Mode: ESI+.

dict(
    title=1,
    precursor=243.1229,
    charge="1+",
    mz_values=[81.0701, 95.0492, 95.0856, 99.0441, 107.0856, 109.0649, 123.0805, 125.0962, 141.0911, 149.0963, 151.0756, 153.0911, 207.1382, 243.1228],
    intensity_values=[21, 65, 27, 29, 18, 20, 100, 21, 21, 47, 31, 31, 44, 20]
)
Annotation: Likely formula C12H18O5 ([M+H]+, ion C12H19O5+). Eluted at 107 s.
Annotated peaks: 243.1228 = precursor; 153.0911 = C9H13O2+ loss of C3H6O3; 151.0756 = C9H11O2+ loss of C3H8O3; 149.0963 = C10H13O+ loss of C2H6O4; 141.0911 = C8H13O2+ loss of C4H6O3; 125.0962 = C8H13O+ loss of C4H6O4; 123.0805 = C8H11O+ loss of C4H8O4; 109.0649 = C7H9O+ loss of C5H10O4; 107.0856 = C8H11+ loss of C4H8O5; 99.0441 = C5H7O2+ loss of C7H12O3; 95.0856 = C7H11+ loss of C5H8O5; 95.0492 = C6H7O+ loss of C6H12O4; 81.0701 = C6H9+ loss of C6H10O5

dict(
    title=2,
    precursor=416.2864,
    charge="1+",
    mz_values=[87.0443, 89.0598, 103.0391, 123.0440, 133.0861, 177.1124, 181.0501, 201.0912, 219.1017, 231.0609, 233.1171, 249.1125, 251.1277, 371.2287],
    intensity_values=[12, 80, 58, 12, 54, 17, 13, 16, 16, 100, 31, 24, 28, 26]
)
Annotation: Likely formula C18H38O9 ([M+NH4]+, ion C18H42NO9+). Eluted at 108 s.
Annotated peaks: 371.2287 = C16H35O9+ loss of C2H7N; 219.1017 = C13H15O3+ loss of C5H27NO6; 201.0912 = C13H13O2+; 181.0501 = C9H9O4+; 177.1124 = C8H17O4+; 133.0861 = C6H13O3+; 123.0440 = C7H7O2+; 103.0391 = C4H7O3+; 89.0598 = C4H9O2+; 87.0443 = C4H7O2+

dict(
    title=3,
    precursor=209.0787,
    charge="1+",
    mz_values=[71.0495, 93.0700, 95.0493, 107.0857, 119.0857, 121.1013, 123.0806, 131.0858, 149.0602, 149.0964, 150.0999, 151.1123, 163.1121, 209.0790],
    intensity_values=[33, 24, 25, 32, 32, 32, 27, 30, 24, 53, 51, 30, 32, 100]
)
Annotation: Small ions: 107.0857 C8H11+, 93.0700 C7H9+. No confident formula. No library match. Eluted at 109 s.

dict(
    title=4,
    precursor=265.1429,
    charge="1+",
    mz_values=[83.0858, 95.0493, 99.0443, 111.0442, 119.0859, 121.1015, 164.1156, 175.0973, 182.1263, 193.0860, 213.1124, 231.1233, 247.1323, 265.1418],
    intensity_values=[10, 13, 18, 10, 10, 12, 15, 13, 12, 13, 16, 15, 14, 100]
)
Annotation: Composition C15H21O4+; not identified further. This scan alone may not settle the call. Eluted at 109 s.
Annotated peaks: 265.1418 = precursor; 247.1323 = C15H19O3+ loss of H2O; 213.1124 = C11H17O4+ loss of C4H4; 193.0860 = C11H13O3+ loss of C4H8O; 175.0973 = C8H15O4+ loss of C7H6; 121.1015 = C9H13+ loss of C6H8O4; 119.0859 = C9H11+ loss of C6H10O4; 111.0442 = C6H7O2+ loss of C9H14O2; 99.0443 = C5H7O2+ loss of C10H14O2; 95.0493 = C6H7O+ loss of C9H14O3; 83.0858 = C6H11+ loss of C9H10O4

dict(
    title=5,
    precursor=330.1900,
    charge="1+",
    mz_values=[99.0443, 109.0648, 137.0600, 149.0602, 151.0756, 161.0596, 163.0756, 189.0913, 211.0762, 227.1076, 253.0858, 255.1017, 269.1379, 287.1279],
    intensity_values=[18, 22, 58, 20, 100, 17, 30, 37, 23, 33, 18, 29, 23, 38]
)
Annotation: Likely formula C16H24O6 ([M+NH4]+, ion C16H28NO6+). Eluted at 109 s.
Annotated peaks: 269.1379 = C14H21O5+ loss of C2H7NO; 227.1076 = C15H15O2+ loss of CH13NO4; 163.0756 = C10H11O2+ loss of C6H17NO4; 161.0596 = C10H9O2+ loss of C6H19NO4; 151.0756 = C9H11O2+ loss of C7H17NO4; 149.0602 = C9H9O2+ loss of C7H19NO4; 137.0600 = C8H9O2+ loss of C8H19NO4; 109.0648 = C7H9O+; 99.0443 = C5H7O2+

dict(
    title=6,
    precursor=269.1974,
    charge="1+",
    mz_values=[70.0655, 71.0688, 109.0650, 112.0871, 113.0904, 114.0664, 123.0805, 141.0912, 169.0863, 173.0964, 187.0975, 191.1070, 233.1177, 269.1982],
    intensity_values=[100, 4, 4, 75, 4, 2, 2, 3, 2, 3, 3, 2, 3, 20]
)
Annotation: Tentative composition C13H25N4O2+. Eluted at 110 s.
Annotated peaks: 269.1982 = precursor; 112.0871 = C5H10N3+ loss of C8H15NO2; 109.0650 = C7H9O+ loss of C6H16N4O; 70.0655 = C4H8N+ loss of C9H17N3O2

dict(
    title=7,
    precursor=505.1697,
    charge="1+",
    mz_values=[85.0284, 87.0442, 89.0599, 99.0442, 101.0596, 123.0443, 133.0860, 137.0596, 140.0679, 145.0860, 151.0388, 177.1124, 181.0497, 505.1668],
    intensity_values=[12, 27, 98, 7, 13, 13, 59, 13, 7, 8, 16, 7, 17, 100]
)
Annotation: [M+Na]+ of C23H30O11; a weak lead is Hovetrichoside A, COc1cc(C(CO)C(OC2OC(CO)C(O)C(O)C2O)c2ccc(O)c(OC)c2)ccc1O or something close to it. This scan alone may not settle the call. Eluted at 110 s.
Annotated peaks: 505.1668 = precursor; 181.0497 = C9H9O4+; 177.1124 = C8H17O4+; 151.0388 = C8H7O3+; 145.0860 = C7H13O3+; 137.0596 = C8H9O2+; 133.0860 = C6H13O3+; 123.0443 = C7H7O2+; 101.0596 = C5H9O2+; 99.0442 = C5H7O2+; 89.0599 = C4H9O2+; 87.0442 = C4H7O2+; 85.0284 = C4H5O2+

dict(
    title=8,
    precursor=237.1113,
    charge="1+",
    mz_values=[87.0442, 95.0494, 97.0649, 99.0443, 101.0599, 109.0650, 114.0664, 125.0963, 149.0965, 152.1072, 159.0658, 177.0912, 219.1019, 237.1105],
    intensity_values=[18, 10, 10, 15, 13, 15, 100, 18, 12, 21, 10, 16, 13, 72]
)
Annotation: Likely formula C13H16O4 ([M+H]+, ion C13H17O4+). This scan alone may not settle the call. Eluted at 110 s.
Annotated peaks: 237.1105 = precursor; 219.1019 = C13H15O3+ loss of H2O; 177.0912 = C11H13O2+ loss of C2H4O2; 159.0658 = C7H11O4+ loss of C6H6; 149.0965 = C10H13O+ loss of C3H4O3; 125.0963 = C8H13O+ loss of C5H4O3; 109.0650 = C7H9O+ loss of C6H8O3; 101.0599 = C5H9O2+ loss of C8H8O2; 99.0443 = C5H7O2+ loss of C8H10O2; 97.0649 = C6H9O+ loss of C7H8O3; 95.0494 = C6H7O+ loss of C7H10O3; 87.0442 = C4H7O2+ loss of C9H10O2

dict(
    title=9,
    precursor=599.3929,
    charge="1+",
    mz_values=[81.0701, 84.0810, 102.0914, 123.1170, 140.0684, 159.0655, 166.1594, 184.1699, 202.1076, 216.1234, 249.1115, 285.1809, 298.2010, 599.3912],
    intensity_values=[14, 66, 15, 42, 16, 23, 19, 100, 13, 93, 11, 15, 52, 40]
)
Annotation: Tentative composition C31H55N2O9+. Eluted at 111 s.
Annotated peaks: 599.3912 = precursor; 298.2010 = C16H28NO4+; 285.1809 = C14H25N2O4+; 249.1115 = C14H17O4+; 216.1234 = C10H18NO4+; 202.1076 = C9H16NO4+; 184.1699 = C11H22NO+; 166.1594 = C11H20N+; 159.0655 = C7H11O4+; 123.1170 = C9H15+; 102.0914 = C5H12NO+; 84.0810 = C5H10N+; 81.0701 = C6H9+

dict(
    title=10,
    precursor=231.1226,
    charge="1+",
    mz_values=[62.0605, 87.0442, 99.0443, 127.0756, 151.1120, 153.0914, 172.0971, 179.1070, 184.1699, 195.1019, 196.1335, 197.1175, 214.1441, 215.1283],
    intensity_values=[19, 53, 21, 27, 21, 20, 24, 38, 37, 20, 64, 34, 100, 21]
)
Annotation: Precursor loses 2 H2O to 195.1019. Small ions: 87.0442 C4H7O2+, 62.0605 C2H8NO+. No confident formula. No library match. Eluted at 111 s.

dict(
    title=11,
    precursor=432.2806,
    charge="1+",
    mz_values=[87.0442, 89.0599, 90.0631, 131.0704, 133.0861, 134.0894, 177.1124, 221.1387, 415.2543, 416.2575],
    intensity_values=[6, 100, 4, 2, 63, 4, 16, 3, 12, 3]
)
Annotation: Likely Nonaethylene glycol, OCCOCCOCCOCCOCCOCCOCCOCCOCCO (C18H38O10, [M+NH4]+). Class: Organooxygen compounds. Eluted at 111 s.
Annotated peaks: 415.2543 = C18H39O10+ loss of NH3; 177.1124 = C8H17O4+; 133.0861 = C6H13O3+; 89.0599 = C4H9O2+; 87.0442 = C4H7O2+
Possible structures for C18H38O10 [M+NH4]+ (probability): Nonaethylene glycol, OCCOCCOCCOCCOCCOCCOCCOCCOCCO, p=88%; other, p=12%

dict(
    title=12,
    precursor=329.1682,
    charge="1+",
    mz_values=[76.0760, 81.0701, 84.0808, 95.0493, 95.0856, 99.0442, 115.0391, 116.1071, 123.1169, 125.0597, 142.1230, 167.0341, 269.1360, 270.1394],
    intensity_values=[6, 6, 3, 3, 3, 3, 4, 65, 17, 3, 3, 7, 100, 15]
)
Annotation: Small ions: 123.1169 C9H15+, 81.0701 C6H9+, 76.0760 C3H10NO+. No confident formula. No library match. Eluted at 112 s.

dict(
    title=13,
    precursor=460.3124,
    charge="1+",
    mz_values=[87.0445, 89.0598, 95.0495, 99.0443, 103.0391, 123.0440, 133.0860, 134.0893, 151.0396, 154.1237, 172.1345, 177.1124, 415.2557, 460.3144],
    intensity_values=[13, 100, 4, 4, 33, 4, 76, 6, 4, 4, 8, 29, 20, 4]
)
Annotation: Tentatively PEG-10EO, CCOCCOCCOCCOCCOCCOCCOCCOCCOCCO (C20H42O10, [M+NH4]+). Class: Organooxygen compounds. Eluted at 113 s.
Annotated peaks: 460.3144 = precursor; 415.2557 = C18H39O10+ loss of C2H7N; 177.1124 = C8H17O4+; 172.1345 = C9H18NO2+; 133.0860 = C6H13O3+; 103.0391 = C4H7O3+; 99.0443 = C5H7O2+; 95.0495 = C6H7O+; 89.0598 = C4H9O2+; 87.0445 = C4H7O2+
Possible structures for C20H42O10 [M+NH4]+ (probability): PEG-10EO, CCOCCOCCOCCOCCOCCOCCOCCOCCOCCO, p=51%; other, p=49%

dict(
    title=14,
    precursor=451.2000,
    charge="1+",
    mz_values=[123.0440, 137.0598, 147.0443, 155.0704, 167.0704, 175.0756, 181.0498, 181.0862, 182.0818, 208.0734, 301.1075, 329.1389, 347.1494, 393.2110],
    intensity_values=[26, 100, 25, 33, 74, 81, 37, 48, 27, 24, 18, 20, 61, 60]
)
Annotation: Likely formula C23H30O9 ([M+H]+, ion C23H31O9+). Eluted at 113 s.
Annotated peaks: 347.1494 = C19H23O6+ loss of C4H8O3; 329.1389 = C19H21O5+ loss of C4H10O4; 301.1075 = C17H17O5+ loss of C6H14O4; 208.0734 = C11H12O4+•; 181.0862 = C10H13O3+; 181.0498 = C9H9O4+; 175.0756 = C11H11O2+; 167.0704 = C9H11O3+; 155.0704 = C8H11O3+; 147.0443 = C9H7O2+; 137.0598 = C8H9O2+; 123.0440 = C7H7O2+

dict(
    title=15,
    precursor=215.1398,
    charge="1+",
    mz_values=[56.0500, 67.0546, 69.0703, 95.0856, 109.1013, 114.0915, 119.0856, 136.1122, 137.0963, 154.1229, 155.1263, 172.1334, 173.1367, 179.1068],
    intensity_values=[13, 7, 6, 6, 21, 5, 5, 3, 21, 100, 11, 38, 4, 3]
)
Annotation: Likely Dethiobiotin, CC1NC(=O)NC1CCCCCC(=O)O (C10H18N2O3, [M+H]+). Eluted at 113 s.
Annotated peaks: 172.1334 = C9H18NO2+ loss of HNCO; 154.1229 = C9H16NO+ loss of CH3NO2; 137.0963 = C9H13O+ loss of CH6N2O2; 119.0856 = C9H11+ loss of CH8N2O3; 114.0915 = C6H12NO+ loss of C4H7NO2; 109.1013 = C8H13+ loss of C2H6N2O3; 95.0856 = C7H11+ loss of C3H8N2O3; 69.0703 = C5H9+ loss of C5H10N2O3; 67.0546 = C5H7+ loss of C5H12N2O3; 56.0500 = C3H6N+ loss of C7H13NO3
Possible structures for C10H18N2O3 [M+H]+ (probability): Dethiobiotin, CC1NC(=O)NC1CCCCCC(=O)O, p=78%; other, p=22%

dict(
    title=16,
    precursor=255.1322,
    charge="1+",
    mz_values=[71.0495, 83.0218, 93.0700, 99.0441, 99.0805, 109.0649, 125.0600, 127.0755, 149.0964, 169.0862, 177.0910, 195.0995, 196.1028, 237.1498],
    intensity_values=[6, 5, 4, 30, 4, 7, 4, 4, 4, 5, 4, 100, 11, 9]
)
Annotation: Tentative composition C12H19N2O4+. This scan alone may not settle the call. Some main peaks are unassigned, so the spectrum may be mixed. Eluted at 113 s.

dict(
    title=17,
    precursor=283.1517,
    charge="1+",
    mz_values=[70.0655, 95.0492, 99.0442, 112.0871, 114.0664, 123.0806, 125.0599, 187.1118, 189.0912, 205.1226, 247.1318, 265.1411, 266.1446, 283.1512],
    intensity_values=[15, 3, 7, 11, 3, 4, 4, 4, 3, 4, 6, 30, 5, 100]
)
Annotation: Precursor loses H2O to 265.1411, 2 H2O to 247.1318. Small ions: 70.0655 C4H8N+. Often a marker: 70.0655 (proline immonium); isomers are possible. No confident formula. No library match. Eluted at 114 s.

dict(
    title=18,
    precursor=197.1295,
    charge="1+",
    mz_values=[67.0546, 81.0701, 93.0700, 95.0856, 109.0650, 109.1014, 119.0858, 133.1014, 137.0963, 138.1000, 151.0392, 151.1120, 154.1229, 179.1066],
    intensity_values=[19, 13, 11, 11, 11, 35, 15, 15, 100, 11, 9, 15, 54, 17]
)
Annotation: Likely formula C10H16N2O2 ([M+H]+, ion C10H17N2O2+). This scan alone may not settle the call. Eluted at 114 s.
Annotated peaks: 154.1229 = C9H16NO+ loss of HNCO; 137.0963 = C9H13O+ loss of CH4N2O; 119.0858 = C9H11+ loss of CH6N2O2; 109.1014 = C8H13+ loss of C2H4N2O2; 109.0650 = C7H9O+ loss of C3H8N2O; 95.0856 = C7H11+ loss of C3H6N2O2; 93.0700 = C7H9+ loss of C3H8N2O2; 81.0701 = C6H9+ loss of C4H8N2O2; 67.0546 = C5H7+ loss of C5H10N2O2

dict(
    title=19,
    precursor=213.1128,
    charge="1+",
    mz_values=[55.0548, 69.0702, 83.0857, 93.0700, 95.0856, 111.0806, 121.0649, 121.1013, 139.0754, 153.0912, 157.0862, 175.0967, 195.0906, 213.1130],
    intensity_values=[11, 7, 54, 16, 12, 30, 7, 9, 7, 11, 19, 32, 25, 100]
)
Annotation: Tentative composition C11H17O4+. Eluted at 114 s.
Annotated peaks: 213.1130 = precursor; 175.0967 = C8H15O4+ loss of C3H2; 157.0862 = C8H13O3+ loss of C3H4O; 153.0912 = C9H13O2+ loss of C2H4O2; 139.0754 = C8H11O2+ loss of C3H6O2; 121.1013 = C9H13+ loss of C2H4O4; 121.0649 = C8H9O+ loss of C3H8O3; 111.0806 = C7H11O+ loss of C4H6O3; 95.0856 = C7H11+ loss of C4H6O4; 93.0700 = C7H9+ loss of C4H8O4; 83.0857 = C6H11+ loss of C5H6O4; 69.0702 = C5H9+ loss of C6H8O4; 55.0548 = C4H7+ loss of C7H10O4

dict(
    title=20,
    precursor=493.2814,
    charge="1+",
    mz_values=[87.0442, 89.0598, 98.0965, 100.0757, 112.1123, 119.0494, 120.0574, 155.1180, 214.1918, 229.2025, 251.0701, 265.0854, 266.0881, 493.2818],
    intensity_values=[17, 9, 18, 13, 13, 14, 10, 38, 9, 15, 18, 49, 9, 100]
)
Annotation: [M+H]+ of C28H36N4O4; a weak lead is O=C1C2c3cc(ccc3OC2c2ccc(O)cc2)C2CC(O)=NCCCN1CCCCNCCCN2 or something close to it. Eluted at 114 s.
Annotated peaks: 493.2818 = precursor; 265.0854 = C17H13O3+; 251.0701 = C16H11O3+; 229.2025 = C11H25N4O+; 214.1918 = C11H24N3O+; 155.1180 = C8H15N2O+; 120.0574 = C8H8O+•; 119.0494 = C8H7O+; 112.1123 = C7H14N+; 100.0757 = C5H10NO+; 98.0965 = C6H12N+; 87.0442 = C4H7O2+
Possible structures for C28H36N4O4 [M+H]+ (probability): O=C1C2c3cc(ccc3OC2c2ccc(O)cc2)C2CC(O)=NCCCN1CCCCNCCCN2, p=35%; O=C1CC2NCCCNCCCCN(CCCN1)C(=O)C=Cc1ccc(O)c(c1)Oc1ccc2cc1, p=12%; O=C1CC2NCCCNCCCCN(CCCN1)C(=O)C1c3c(cccc32)OC1c1ccc(O)cc1, p=11%; O=C1CC2NCCCCNCCCN(CCCN1)C(=O)C1c3cc2ccc3OC1c1ccc(O)cc1, p=6%; other, p=36%

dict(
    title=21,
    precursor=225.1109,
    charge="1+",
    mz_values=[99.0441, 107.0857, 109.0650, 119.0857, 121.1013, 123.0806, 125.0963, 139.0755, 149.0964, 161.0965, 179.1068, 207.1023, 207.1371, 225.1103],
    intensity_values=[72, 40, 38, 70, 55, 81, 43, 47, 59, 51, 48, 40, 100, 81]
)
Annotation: Precursor loses CH2O2 to 179.1068. Small ions: 121.1013 C9H13+, 119.0857 C9H11+, 107.0857 C8H11+. No confident formula. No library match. Eluted at 114 s.

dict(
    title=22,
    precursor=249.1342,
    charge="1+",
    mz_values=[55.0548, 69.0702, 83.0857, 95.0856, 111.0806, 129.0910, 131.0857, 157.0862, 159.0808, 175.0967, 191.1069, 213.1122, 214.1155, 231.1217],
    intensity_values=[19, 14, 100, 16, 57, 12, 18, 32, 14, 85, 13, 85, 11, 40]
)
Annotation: A weak lead: MG 8:1;O2, C11H20O6, [M+H]+. Eluted at 115 s.
Annotated peaks: 231.1217 = C11H19O5+ loss of H2O; 213.1122 = C11H17O4+ loss of 2 H2O; 175.0967 = C8H15O4+ loss of C3H6O2; 159.0808 = C11H11O+ loss of H10O5; 157.0862 = C8H13O3+ loss of C3H8O3; 131.0857 = C10H11+ loss of CH10O6; 129.0910 = C7H13O2+ loss of C4H8O4; 111.0806 = C7H11O+ loss of C4H10O5; 95.0856 = C7H11+ loss of C4H10O6; 83.0857 = C6H11+ loss of C5H10O6; 69.0702 = C5H9+ loss of C6H12O6; 55.0548 = C4H7+ loss of C7H14O6

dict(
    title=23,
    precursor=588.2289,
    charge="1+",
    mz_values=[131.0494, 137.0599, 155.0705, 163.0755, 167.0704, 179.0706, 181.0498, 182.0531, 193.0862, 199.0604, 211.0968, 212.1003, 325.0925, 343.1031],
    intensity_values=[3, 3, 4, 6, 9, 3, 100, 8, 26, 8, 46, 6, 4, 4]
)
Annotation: Likely formula C26H34O14 ([M+NH4]+, ion C26H38NO14+). Eluted at 116 s.
Annotated peaks: 325.0925 = C15H17O8+; 211.0968 = C11H15O4+; 199.0604 = C9H11O5+; 193.0862 = C11H13O3+; 181.0498 = C9H9O4+; 167.0704 = C9H11O3+; 163.0755 = C10H11O2+; 155.0705 = C8H11O3+

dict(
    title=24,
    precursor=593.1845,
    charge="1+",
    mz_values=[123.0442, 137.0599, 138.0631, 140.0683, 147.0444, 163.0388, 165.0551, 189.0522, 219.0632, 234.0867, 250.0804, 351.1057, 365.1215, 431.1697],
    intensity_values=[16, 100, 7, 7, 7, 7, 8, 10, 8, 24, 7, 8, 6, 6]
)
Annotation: Likely formula C26H34O14 ([M+Na]+, ion C26H34NaO14+). This scan alone may not settle the call. Eluted at 116 s.
Annotated peaks: 234.0867 = C11H15NaO4+•; 219.0632 = C10H12NaO4+; 189.0522 = C9H10NaO3+; 165.0551 = C9H9O3+; 163.0388 = C9H7O3+; 147.0444 = C9H7O2+; 137.0599 = C8H9O2+; 123.0442 = C7H7O2+

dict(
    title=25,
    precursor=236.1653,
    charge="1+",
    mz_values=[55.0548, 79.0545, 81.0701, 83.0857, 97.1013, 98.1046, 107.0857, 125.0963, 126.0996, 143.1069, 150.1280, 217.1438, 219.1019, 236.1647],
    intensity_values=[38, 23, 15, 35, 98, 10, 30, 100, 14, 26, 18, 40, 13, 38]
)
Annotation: Composition C14H22NO2+; not identified further. This scan alone may not settle the call. Eluted at 116 s.
Annotated peaks: 236.1647 = precursor; 150.1280 = C10H16N+ loss of C4H6O2; 143.1069 = C8H15O2+ loss of C6H7N; 125.0963 = C8H13O+ loss of C6H9NO; 107.0857 = C8H11+ loss of C6H11NO2; 97.1013 = C7H13+ loss of C7H9NO2; 83.0857 = C6H11+ loss of C8H11NO2; 81.0701 = C6H9+ loss of C8H13NO2; 79.0545 = C6H7+ loss of C8H15NO2; 55.0548 = C4H7+ loss of C10H15NO2

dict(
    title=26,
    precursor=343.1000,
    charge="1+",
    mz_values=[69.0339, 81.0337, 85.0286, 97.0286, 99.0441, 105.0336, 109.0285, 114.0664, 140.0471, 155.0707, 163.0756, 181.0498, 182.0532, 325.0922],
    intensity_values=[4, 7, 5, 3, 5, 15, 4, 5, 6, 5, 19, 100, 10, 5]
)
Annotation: Tentative composition C15H19O9+. Eluted at 116 s.
Annotated peaks: 325.0922 = C15H17O8+ loss of H2O; 181.0498 = C9H9O4+ loss of C6H10O5; 163.0756 = C10H11O2+ loss of C5H8O7; 155.0707 = C8H11O3+ loss of C7H8O6; 109.0285 = C6H5O2+; 105.0336 = C7H5O+; 99.0441 = C5H7O2+; 85.0286 = C4H5O2+; 81.0337 = C5H5O+; 69.0339 = C4H5O+
Possible structures (probability): COc1cc(C(=O)OCC2OC(O)C(O)C(O)C2O)cc(OC)c1O as [M+H-H2O]+, p=44%; Benzoic acid + 1O, 2MeO, O-Hex, COc1cc(C(=O)OC2OC(CO)C(O)C(O)C2O)cc(OC)c1O as [M+H-H2O]+, p=5%; COc1cc2cc(OC)c1OC1OC(COC2=O)C(O)C(O)C1O as [M+H]+, p=3%; other, p=48%

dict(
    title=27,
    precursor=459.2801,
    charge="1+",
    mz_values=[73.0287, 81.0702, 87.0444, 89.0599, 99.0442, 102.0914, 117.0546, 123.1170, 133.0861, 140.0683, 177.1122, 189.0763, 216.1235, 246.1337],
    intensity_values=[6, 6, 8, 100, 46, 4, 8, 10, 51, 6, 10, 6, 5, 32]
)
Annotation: Likely decaethylene glycol, OCCOCCOCCOCCOCCOCCOCCOCCOCCOCCO (C20H42O11, [M+H]+). Class: Organooxygen compounds. Eluted at 117 s.
Annotated peaks: 189.0763 = C8H13O5+; 177.1122 = C8H17O4+; 133.0861 = C6H13O3+; 123.1170 = C9H15+; 117.0546 = C5H9O3+; 99.0442 = C5H7O2+; 89.0599 = C4H9O2+; 87.0444 = C4H7O2+; 81.0702 = C6H9+; 73.0287 = C3H5O2+
Possible structures for C20H42O11 [M+H]+ (probability): decaethylene glycol, OCCOCCOCCOCCOCCOCCOCCOCCOCCOCCO, p=74%; other, p=26%

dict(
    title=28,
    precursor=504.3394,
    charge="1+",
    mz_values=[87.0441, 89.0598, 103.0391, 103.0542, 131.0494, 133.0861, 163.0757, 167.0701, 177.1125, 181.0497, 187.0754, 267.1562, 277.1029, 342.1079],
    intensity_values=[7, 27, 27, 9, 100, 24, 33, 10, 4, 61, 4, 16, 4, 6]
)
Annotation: Likely formula C22H46O11 ([M+NH4]+, ion C22H50NO11+). Class: Organooxygen compounds. Eluted at 117 s.
Annotated peaks: 181.0497 = C9H9O4+; 167.0701 = C9H11O3+; 163.0757 = C10H11O2+; 133.0861 = C6H13O3+; 131.0494 = C9H7O+; 103.0542 = C8H7+; 103.0391 = C4H7O3+; 89.0598 = C4H9O2+; 87.0441 = C4H7O2+
Possible structures for C22H46O11 [M+NH4]+ (probability): CCOCCOCCOCCOCCOCCOCCOCCOCCOCCOCCO, p=9%; OCCOCCOCCOCCOCCCCOCCOCCOCCOCCOCCO, p=6%; other, p=85%

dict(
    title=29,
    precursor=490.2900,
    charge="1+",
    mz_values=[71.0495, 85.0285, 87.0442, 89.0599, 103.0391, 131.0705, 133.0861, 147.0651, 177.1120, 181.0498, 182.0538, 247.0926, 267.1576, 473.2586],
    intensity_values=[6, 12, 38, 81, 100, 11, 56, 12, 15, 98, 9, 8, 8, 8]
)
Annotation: Small ions: 103.0391 C4H7O3+, 89.0599 C4H9O2+, 87.0442 C4H7O2+, 85.0285 C4H5O2+. Often a marker: 89.0599 (polyethylene glycol unit); isomers are possible. Ranked ion formulas (unconfirmed): C22H46NNaO7P+, score 0.21. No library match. Eluted at 118 s.

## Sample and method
Source: Homo sapiens
Mass spectrometer: Q Exactive
Study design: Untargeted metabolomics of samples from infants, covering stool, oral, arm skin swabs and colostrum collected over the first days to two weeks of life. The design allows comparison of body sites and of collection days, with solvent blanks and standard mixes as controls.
Material: oral cavity swab
Method: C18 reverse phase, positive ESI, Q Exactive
Extract: ethanol-water (9:1)
Time: day 2
Repository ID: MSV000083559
